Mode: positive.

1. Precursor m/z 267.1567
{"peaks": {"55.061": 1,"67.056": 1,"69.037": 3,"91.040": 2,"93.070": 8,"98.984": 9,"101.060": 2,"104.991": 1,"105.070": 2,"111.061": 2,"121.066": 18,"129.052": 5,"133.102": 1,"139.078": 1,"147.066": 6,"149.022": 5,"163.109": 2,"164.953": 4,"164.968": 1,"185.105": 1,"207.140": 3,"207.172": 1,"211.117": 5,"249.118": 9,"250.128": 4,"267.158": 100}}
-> Ion formula probably C15H23O4+. A better scan would help confirm this. Eluted at 0.5 min.

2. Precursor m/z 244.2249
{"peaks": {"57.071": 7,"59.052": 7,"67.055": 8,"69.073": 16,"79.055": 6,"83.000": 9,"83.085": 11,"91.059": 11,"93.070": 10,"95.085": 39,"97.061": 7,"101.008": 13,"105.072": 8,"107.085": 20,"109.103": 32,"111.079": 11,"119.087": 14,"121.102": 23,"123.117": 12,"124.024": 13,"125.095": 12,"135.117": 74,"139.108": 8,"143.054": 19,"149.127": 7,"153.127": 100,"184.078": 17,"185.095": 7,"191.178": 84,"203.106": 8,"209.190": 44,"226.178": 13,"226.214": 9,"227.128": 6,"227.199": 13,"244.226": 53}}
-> Composition C14H30NO2+; not identified further. Eluted at 0.9 min.

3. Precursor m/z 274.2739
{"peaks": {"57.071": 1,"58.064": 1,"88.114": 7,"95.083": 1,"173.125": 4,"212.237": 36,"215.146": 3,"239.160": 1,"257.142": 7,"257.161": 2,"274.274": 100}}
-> C16H36NO2+; most likely C16H35NO2 as [M+H]+. No structure assigned. A better scan would help confirm this. Eluted at 0.9 min.
Peak formulas, by exact mass: 212.237: C14H30N+ (loss of C2H6O2); 274.274: precursor

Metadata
Sample origin: Mus musculus
Study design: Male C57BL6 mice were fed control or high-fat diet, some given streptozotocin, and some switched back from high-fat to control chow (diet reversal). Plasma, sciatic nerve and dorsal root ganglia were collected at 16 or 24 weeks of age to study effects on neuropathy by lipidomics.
Strain: C57BL/6
Material: lipid standards
Run type: standard
Data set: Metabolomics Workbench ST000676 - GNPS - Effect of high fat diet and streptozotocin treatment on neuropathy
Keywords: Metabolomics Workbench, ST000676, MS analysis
